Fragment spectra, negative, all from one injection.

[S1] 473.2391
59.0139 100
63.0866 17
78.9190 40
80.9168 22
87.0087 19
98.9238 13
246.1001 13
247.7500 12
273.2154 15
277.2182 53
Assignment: Best ion formula, uncertain: C23H37O10-. This ion alone may not settle the call. Confidence 0.53. The spectrum may be mixed. Retention time: 2.0 min. Energy setting: 30.
Assigned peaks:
  59.0139 C2H3O2-
  87.0087 C3H3O3-
  277.2182 C18H29O2-

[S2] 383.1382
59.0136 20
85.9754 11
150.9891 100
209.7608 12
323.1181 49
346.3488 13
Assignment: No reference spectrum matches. No formula scored well. Losses from the precursor: C2H4O2 to 323.1181. The spectrum may be mixed. Retention time: 2.0 min. Energy setting: 30.

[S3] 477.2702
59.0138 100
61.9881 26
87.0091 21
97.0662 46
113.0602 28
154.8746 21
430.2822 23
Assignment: Best ion formula, uncertain: C23H41O10-. This ion alone may not settle the call. Confidence 0.69. The spectrum may be mixed. Retention time: 2.0 min. Energy setting: 30.
Assigned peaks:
  59.0138 C2H3O2-
  87.0091 C3H3O3-
  97.0662 C6H9O-
  113.0602 C6H9O2-

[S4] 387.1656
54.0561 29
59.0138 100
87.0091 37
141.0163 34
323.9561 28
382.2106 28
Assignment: Best ion formula, uncertain: C18H27O9-. A better scan would help confirm this. Confidence 0.88. The spectrum may be mixed. Retention time: 1.9 min. Energy setting: 30.
Assigned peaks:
  59.0138 C2H3O2-
  87.0091 C3H3O3-

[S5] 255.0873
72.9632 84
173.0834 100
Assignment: Ion formula C12H15O6-; adduct and structure open. A better scan would help confirm this. The spectrum may be mixed. Retention time: 2.0 min. Energy setting: 30.

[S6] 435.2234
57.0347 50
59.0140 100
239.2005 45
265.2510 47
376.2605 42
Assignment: Best ion formula, uncertain: C20H35O10-. A better scan would help confirm this. Confidence 0.83. Retention time: 1.9 min. Energy setting: 30.
Assigned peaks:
  57.0347 C3H5O-
  59.0140 C2H3O2-

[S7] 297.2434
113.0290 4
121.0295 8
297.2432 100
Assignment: Best ion formula, uncertain: C18H33O3-. A better scan would help confirm this. Retention time: 2.0 min. Energy setting: 30.

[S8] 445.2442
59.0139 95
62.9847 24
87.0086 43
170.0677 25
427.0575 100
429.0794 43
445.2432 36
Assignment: Best ion formula, uncertain: C22H37O9-. A better scan would help confirm this. The spectrum may be mixed. Retention time: 2.0 min. Energy setting: 30.

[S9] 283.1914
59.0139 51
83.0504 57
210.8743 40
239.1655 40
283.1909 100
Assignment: Ion C16H27O4-, likely [M-H]- of C16H28O4; structure open. Confidence 0.73. The spectrum may be mixed. Retention time: 2.0 min. Energy setting: 30.
Assigned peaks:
  59.0139 C2H3O2-
  83.0504 C5H7O-
  239.1655 C14H23O3- loss of C2H4O
  283.1909 precursor

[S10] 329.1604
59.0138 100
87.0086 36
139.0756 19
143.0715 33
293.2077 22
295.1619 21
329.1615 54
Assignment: Best ion formula, uncertain: C16H25O7-. A better scan would help confirm this. Confidence 0.87. The spectrum may be mixed. Retention time: 2.0 min. Energy setting: 30.
Assigned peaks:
  59.0138 C2H3O2-
  87.0086 C3H3O3-
  139.0756 C8H11O2-
  143.0715 C7H11O3-
  329.1615 precursor

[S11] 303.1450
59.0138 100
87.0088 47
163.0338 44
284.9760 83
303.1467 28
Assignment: Best ion formula, uncertain: C14H23O7-. A better scan would help confirm this. Confidence 0.83. The spectrum may be mixed. Retention time: 2.0 min. Energy setting: 30.
Assigned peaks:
  59.0138 C2H3O2-
  87.0088 C3H3O3-
  303.1467 precursor

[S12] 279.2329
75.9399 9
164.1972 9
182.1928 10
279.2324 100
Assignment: Best ion formula, uncertain: C18H31O2-. This ion alone may not settle the call. Retention time: 2.0 min. Energy setting: 30.

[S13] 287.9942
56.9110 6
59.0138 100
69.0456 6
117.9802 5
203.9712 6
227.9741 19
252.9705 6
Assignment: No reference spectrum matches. Formula candidates: C8H8N3O5P2- (score 0.36, explains 63%). Losses from the precursor: C2H4O2 to 227.9741. Retention time: 2.0 min. Energy setting: 30.

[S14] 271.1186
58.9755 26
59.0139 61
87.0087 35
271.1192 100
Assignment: Best ion formula, uncertain: C13H19O6-. Confidence 0.67. The spectrum may be mixed. Retention time: 2.0 min. Energy setting: 30.
Assigned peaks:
  59.0139 C2H3O2-
  87.0087 C3H3O3-
  271.1192 precursor

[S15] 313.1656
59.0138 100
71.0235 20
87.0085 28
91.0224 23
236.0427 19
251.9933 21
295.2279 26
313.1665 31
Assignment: Best ion formula, uncertain: C16H25O6-. A better scan would help confirm this. Confidence 0.89. The spectrum may be mixed. Retention time: 2.0 min. Energy setting: 30.
Assigned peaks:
  59.0138 C2H3O2-
  87.0085 C3H3O3-
  313.1665 precursor

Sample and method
Species: Caenorhabditis elegans
Mass spectrometer: Thermo Orbitrap ID-X Tribrid
Method: negative mode lipidomics, C18
Medium: NGM plates with OP50, 51 mM NaCl
Time: day 1 adult
Material: whole worms (day 1 adults)
Genotype: wild type
This injection: sample source: C.Elegans tissue
Project: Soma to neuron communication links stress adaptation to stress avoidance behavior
